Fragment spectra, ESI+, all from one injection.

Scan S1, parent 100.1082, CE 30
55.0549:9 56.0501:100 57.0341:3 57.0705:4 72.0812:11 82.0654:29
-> No annotation. The spectrum may be mixed. Retention 141 s.

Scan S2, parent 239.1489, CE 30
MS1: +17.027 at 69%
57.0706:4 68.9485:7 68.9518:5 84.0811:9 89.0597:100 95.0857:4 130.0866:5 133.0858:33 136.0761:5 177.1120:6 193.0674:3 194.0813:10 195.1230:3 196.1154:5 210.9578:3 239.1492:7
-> [M+H]+ of C10H22O6, probably pentaethylene glycol, OCCOCCOCCOCCOCCO. Confidence 0.87. Retention 142 s.
Peak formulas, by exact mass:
- 239.1492 C10H23O6+ precursor
- 177.1120 C8H17O4+ from *CCOCCOCCOCCO
- 133.0858 C6H13O3+ from *CCOCCOCCO
- 95.0857 C7H11+
- 89.0597 C4H9O2+ from *CCOCCO
Structure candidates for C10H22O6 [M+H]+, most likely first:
- 0.87 pentaethylene glycol, OCCOCCOCCOCCOCCO
- 0.13 not listed

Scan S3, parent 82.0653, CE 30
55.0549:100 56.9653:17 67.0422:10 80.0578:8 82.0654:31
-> Tentative composition C5H8N+. Confidence 0.64. Retention 142 s.
Peak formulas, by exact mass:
- 82.0654 C5H8N+ precursor
- 55.0549 C4H7+

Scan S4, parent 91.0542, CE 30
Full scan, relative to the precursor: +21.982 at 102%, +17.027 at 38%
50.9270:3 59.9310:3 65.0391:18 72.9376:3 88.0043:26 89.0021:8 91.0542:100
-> Tentative composition C7H7+. Retention 143 s.

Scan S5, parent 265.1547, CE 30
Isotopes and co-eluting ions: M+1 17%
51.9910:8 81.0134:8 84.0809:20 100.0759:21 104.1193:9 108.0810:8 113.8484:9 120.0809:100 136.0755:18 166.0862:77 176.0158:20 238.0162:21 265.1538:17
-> Tentatively 2-(5-aminopentanoylamino)-3-phenylpropanoic acid, NCCCCC(=O)NC(Cc1ccccc1)C(=O)O or a related isomer (C14H20N2O3, [M+H]+). Class: Carboxylic acids and derivatives. Confidence 0.51. Retention 144 s.
Peak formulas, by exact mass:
- 265.1538 C14H21N2O3+ precursor
- 166.0862 C9H12NO2+
- 136.0755 C8H10NO+
- 120.0809 C8H10N+
- 108.0810 C7H10N+
- 100.0759 C5H10NO+
- 84.0809 C5H10N+
Structure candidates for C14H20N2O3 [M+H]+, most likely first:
- 0.23 2-(5-aminopentanoylamino)-3-phenylpropanoic acid, NCCCCC(=O)NC(Cc1ccccc1)C(=O)O
- 0.11 2-(4-aminopentanoylamino)-3-phenylpropanoic acid, CC(N)CCC(=O)NC(Cc1ccccc1)C(=O)O
- 0.04 2-[(4-amino-2-methylbutanoyl)amino]-3-phenylpropanoic acid, CC(CCN)C(=O)NC(Cc1ccccc1)C(=O)O
- 0.62 not listed

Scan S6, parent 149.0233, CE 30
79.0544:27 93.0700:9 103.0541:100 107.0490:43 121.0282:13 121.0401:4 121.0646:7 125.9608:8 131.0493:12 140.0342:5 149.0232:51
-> The ion is C8H5O3+. This scan alone may not settle the call. Some main peaks are unassigned, so the spectrum may be mixed. The spectrum may be mixed. Retention 146 s.

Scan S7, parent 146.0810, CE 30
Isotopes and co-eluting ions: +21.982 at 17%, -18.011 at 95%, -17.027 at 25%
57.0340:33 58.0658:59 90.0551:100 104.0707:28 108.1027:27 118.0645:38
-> C6H12NO3+; most likely C6H11NO3 as [M+H]+. No structure assigned. Class: Carboxylic acids and derivatives. Confidence 0.80. Retention 146 s.
Peak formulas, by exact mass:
- 104.0707 C4H10NO2+
- 90.0551 C3H8NO2+
- 58.0658 C3H8N+
- 57.0340 C3H5O+
Structure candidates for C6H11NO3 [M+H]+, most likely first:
- 0.17 2-acetamidobutanoic acid, CCC(NC(C)=O)C(=O)O
- 0.13 N-Propionylalanine, CCC(=O)NC(C)C(=O)O
- 0.03 methyl 2-(propanoylamino)acetate, CCC(=O)NCC(=O)OC
- 0.67 not listed

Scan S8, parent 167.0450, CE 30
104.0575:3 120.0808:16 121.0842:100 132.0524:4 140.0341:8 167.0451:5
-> Tentative composition C7H7N2O3+. The call may need more than this one scan. Some main peaks are unassigned, so the spectrum may be mixed. The spectrum may be mixed. Retention 148 s.

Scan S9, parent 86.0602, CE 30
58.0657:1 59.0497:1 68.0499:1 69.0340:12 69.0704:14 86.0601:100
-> The ion is C4H8NO+. The spectrum may be mixed. Retention 148 s.

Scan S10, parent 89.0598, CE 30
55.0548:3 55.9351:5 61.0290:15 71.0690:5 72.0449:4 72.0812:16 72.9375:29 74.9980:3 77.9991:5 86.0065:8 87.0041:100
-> C4H9O2+; most likely C4H8O2 as [M+H]+. No structure assigned. Some main peaks are unassigned, so the spectrum may be mixed. The spectrum may be mixed. Retention 148 s.

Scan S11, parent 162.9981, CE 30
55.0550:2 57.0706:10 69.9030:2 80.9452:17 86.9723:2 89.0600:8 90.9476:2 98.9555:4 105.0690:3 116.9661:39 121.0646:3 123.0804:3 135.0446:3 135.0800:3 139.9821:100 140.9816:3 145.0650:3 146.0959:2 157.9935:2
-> Likely inorganic or metal-containing ion. Confidence 0.80. The spectrum may be mixed. Retention 150 s.

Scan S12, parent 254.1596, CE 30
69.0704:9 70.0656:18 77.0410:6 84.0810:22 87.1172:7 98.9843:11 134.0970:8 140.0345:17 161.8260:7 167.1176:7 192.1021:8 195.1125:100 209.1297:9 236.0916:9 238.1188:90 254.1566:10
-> Tentative composition C10H24NO6+. The call may need more than this one scan. Some main peaks are unassigned, so the spectrum may be mixed. Retention 151 s.

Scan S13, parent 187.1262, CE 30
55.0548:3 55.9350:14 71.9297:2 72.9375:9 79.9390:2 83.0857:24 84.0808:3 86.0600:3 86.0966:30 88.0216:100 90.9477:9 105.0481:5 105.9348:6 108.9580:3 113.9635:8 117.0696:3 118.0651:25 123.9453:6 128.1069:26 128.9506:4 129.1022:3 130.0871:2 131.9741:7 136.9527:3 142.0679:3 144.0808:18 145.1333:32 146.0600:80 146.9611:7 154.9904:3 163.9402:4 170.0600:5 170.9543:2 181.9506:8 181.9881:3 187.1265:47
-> The ion is C9H19N2S+. This scan alone may not settle the call. Retention 154 s.

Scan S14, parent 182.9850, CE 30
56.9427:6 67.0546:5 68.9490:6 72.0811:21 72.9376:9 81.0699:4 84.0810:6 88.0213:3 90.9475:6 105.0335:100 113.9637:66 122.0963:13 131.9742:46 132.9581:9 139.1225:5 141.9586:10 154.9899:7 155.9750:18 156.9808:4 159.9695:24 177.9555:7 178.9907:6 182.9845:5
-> Likely inorganic or metal-containing ion. Confidence 0.80. Retention 154 s.

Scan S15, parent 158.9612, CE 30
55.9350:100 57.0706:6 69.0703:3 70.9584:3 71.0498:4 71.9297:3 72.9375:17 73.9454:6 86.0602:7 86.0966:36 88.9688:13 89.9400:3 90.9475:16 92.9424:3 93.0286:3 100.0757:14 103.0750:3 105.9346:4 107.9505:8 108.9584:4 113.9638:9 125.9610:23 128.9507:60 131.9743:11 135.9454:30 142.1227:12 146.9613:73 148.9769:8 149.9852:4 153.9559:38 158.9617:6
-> Likely inorganic or metal-containing ion. Confidence 0.80. Retention 154 s.

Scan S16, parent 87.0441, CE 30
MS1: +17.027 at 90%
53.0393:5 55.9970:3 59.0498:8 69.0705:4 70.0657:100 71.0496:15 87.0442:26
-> By mass alone: 71.0496 C4H7O+, 59.0498 C3H7O+, 53.0393 C4H5+. Retention 155 s.

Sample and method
Acquired on: Thermo Scientific Q Exactive Plus
